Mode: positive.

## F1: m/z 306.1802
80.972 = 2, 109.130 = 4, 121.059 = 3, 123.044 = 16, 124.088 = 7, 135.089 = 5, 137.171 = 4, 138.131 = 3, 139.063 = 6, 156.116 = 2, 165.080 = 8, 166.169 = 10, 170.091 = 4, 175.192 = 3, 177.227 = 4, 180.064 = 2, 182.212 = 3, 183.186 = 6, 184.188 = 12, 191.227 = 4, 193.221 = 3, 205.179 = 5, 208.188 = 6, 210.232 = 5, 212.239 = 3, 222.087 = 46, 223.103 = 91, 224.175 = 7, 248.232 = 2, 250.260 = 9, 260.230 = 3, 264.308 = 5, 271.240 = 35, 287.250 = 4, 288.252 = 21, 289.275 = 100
Tentative composition C16H24N3O3+. A better scan would help confirm this. Much of the strong signal is not assigned to this ion. It comes off at 14.8 min.

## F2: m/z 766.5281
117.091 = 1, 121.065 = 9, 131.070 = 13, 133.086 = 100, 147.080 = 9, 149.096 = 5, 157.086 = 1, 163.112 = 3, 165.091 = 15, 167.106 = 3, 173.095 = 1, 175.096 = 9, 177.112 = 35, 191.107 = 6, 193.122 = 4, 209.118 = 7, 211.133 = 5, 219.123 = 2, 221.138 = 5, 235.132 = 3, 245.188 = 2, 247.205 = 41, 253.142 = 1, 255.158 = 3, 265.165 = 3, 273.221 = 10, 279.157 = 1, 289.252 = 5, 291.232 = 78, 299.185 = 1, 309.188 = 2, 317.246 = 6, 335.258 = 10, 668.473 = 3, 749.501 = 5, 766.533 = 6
[M+NH4]+ of C39H72O13; a weak lead is CCCCCCCCCc1ccc(OCCOCCOCCOCCOCCOCCOCCOCCOCCOCCOCCOCCO)cc1 or something close to it. Class: Phenol ethers. It comes off at 15.1 min.
Structure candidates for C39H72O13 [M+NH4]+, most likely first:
CCCCCCCCCc1ccc(OCCOCCOCCOCCOCCOCCOCCOCCOCCOCCOCCOCCO)cc1, p=36%
CCC(C)CCC(CC)c1ccc(OCCOCCOCCOCCOCCOCCOCCOCCOCCOCCOCCOCCO)cc1, p=4%
CCCCCCC(C)(C)c1ccc(OCCOCCOCCOCCOCCOCCOCCOCCOCCOCCOCCOCCO)cc1, p=3%
none of these, p=57%

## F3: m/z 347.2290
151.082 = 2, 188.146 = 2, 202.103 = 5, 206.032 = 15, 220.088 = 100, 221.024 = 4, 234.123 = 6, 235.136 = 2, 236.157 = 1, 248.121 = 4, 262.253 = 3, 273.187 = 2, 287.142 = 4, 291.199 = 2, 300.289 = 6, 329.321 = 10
Tentative composition C18H32N2NaO3+. This ion alone may not settle the call. Much of the strong signal is not assigned to this ion. It comes off at 15.2 min.

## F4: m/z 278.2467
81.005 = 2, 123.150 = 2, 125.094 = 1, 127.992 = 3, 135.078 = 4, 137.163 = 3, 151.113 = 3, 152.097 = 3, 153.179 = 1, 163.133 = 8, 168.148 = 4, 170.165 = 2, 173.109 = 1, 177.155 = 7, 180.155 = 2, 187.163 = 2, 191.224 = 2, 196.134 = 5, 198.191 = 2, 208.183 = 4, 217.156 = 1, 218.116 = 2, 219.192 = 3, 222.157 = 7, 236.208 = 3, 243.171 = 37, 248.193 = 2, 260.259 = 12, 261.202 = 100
The ion is C18H32NO+. A better scan would help confirm this. Much of the strong signal is not assigned to this ion. It comes off at 14.6 min.

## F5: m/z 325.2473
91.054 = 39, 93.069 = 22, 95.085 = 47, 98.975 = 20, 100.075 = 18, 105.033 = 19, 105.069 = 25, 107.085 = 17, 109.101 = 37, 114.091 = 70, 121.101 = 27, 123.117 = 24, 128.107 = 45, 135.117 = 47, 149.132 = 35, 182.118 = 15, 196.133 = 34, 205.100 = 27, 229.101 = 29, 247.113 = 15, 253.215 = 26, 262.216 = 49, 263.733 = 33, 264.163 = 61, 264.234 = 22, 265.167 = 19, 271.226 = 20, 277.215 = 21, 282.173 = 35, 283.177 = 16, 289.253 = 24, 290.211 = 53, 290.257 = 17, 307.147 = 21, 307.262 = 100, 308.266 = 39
Losses from the precursor: H2O + NH3 to 290.211. Tentative composition C18H33N2O3+. A better scan would help confirm this. It comes off at 15.2 min.

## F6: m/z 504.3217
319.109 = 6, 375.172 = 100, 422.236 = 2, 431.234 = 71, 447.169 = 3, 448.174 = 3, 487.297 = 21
Losses from the precursor: NH3 to 487.297. Tentative composition C29H47NO4P+. It comes off at 14.6 min.
Structure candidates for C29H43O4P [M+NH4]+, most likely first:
CC(C)(C)c1cc2c(c(C(C)(C)C)c1)OP(=O)(O)Oc1c(cc(C(C)(C)C)cc1C(C)(C)C)C2, p=47%
none of these, p=53%

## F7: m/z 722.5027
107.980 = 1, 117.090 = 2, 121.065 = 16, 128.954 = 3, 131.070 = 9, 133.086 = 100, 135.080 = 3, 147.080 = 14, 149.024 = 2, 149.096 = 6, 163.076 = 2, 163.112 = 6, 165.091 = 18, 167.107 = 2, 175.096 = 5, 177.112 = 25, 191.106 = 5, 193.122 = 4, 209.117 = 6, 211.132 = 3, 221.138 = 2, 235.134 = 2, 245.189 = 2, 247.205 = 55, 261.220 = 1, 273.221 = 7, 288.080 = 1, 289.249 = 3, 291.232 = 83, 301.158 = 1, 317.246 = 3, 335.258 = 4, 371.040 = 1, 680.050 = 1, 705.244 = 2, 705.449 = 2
[M+NH4]+ of C37H68O12; a weak lead is CCCCCCCCCc1ccc(OCCOCCOCCOCCOCCOCCOCCOCCOCCOCCOCCO)cc1 or something close to it. Class: Phenol ethers. It comes off at 15.2 min.
Structure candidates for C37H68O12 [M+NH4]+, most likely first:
CCCCCCCCCc1ccc(OCCOCCOCCOCCOCCOCCOCCOCCOCCOCCOCCO)cc1, p=39%
CCCCCCC(C)(C)c1ccc(OCCOCCOCCOCCOCCOCCOCCOCCOCCOCCOCCO)cc1, p=5%
CCC(C)CCC(CC)c1ccc(OCCOCCOCCOCCOCCOCCOCCOCCOCCOCCOCCO)cc1, p=5%
CCCCCC(C)(CC)c1ccc(OCCOCCOCCOCCOCCOCCOCCOCCOCCOCCOCCO)cc1, p=4%
none of these, p=47%

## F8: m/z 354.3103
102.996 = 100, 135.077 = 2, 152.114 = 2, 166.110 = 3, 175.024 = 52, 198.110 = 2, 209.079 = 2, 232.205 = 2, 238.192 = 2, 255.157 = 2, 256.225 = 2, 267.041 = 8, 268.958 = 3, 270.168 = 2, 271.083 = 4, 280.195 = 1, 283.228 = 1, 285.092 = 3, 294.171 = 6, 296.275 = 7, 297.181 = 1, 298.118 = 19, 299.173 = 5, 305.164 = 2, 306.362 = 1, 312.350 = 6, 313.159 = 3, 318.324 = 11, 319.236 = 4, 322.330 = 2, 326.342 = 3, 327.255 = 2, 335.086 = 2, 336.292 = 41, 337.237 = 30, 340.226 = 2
Likely siloxane background ion. A better scan would help confirm this. It comes off at 14.6 min.

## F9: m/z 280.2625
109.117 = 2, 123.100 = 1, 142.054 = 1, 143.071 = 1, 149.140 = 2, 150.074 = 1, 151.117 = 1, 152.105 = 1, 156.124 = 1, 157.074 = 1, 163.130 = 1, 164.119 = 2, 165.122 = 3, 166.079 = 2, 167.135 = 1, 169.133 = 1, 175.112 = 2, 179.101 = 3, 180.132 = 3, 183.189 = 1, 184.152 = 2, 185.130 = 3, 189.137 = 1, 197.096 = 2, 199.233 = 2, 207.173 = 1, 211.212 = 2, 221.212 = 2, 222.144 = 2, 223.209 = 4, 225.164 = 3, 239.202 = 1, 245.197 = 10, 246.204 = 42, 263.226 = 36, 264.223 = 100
The ion is C18H34NO+. A better scan would help confirm this. Much of the strong signal is not assigned to this ion. It comes off at 14.8 min.

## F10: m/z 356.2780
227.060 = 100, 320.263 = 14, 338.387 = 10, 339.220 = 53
The ion is C20H38NO4+. A better scan would help confirm this. Much of the strong signal is not assigned to this ion. It comes off at 15.0 min.

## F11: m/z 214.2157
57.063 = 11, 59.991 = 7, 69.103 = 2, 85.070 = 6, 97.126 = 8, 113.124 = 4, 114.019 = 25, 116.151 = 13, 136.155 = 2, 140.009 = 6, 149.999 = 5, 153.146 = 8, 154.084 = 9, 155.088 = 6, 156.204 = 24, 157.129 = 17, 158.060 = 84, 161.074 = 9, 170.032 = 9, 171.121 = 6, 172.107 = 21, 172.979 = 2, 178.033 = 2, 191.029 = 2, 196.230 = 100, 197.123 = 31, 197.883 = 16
Tentative composition C13H28NO+. A better scan would help confirm this. Much of the strong signal is not assigned to this ion. It comes off at 15.1 min.

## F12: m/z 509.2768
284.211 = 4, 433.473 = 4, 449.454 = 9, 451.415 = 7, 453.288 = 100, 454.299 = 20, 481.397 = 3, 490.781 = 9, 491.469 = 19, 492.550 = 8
C29H43NaO4P+; most likely C29H43O4P as [M+Na]+. No structure assigned. This ion alone may not settle the call. It comes off at 14.9 min.

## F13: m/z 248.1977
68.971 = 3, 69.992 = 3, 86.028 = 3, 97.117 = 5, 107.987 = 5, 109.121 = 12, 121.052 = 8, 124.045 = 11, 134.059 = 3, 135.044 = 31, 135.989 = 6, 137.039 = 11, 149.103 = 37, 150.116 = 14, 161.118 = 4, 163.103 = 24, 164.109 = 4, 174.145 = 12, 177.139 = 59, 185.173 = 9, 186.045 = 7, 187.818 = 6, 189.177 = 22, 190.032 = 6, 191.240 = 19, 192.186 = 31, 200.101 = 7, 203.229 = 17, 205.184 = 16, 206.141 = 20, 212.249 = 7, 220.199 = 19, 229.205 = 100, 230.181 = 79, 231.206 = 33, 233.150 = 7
Tentative composition C14H27NNaO+. This ion alone may not settle the call. Much of the strong signal is not assigned to this ion. It comes off at 14.6 min.

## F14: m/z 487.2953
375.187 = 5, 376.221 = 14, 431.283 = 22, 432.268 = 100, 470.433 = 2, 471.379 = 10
The ion is C29H44O4P+. A better scan would help confirm this. It comes off at 14.7 min.

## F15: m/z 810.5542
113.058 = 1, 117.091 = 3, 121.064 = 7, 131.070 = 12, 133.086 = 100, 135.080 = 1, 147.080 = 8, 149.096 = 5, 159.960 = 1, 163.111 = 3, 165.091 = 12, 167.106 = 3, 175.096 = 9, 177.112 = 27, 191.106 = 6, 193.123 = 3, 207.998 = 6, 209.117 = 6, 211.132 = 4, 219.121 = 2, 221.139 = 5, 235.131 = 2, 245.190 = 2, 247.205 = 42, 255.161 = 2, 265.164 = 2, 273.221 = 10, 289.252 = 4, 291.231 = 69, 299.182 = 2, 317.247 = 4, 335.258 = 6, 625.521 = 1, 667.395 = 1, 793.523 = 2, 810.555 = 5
[M+NH4]+ of C41H76O14; a weak lead is CCCCCCCCCc1ccc(OCCOCCOCCOCCOCCOCCOCCOCCOCCOCCOCCOCCOCCO)cc1 or something close to it. Class: Phenol ethers. It comes off at 15.1 min.
Structure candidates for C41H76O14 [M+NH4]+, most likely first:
CCCCCCCCCc1ccc(OCCOCCOCCOCCOCCOCCOCCOCCOCCOCCOCCOCCOCCO)cc1, p=38%
CCC(C)CCC(CC)c1ccc(OCCOCCOCCOCCOCCOCCOCCOCCOCCOCCOCCOCCOCCO)cc1, p=6%
CCCCCCC(C)(C)c1ccc(OCCOCCOCCOCCOCCOCCOCCOCCOCCOCCOCCOCCOCCO)cc1, p=5%
CCCCCC(C)(CC)c1ccc(OCCOCCOCCOCCOCCOCCOCCOCCOCCOCCOCCOCCOCCO)cc1, p=4%
none of these, p=47%

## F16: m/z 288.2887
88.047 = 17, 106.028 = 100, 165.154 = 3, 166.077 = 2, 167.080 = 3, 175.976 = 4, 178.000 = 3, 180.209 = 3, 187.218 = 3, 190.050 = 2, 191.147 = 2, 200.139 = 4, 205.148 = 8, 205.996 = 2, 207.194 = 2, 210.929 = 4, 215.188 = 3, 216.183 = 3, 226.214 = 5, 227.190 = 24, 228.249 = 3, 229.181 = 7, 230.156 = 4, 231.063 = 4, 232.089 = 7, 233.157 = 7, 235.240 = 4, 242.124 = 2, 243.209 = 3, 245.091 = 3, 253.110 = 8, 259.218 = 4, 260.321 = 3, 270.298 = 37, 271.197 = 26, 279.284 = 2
Tentative composition C17H38NO2+. It comes off at 14.7 min.

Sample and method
Sample origin: Homo sapiens
MS platform: LTQ Orbitrap Velos
Run details: treatment: icMERS-CoV infection; time: 7 hours; material: Calu-3 2B4 cells; method: lipidomics, positive mode
Title: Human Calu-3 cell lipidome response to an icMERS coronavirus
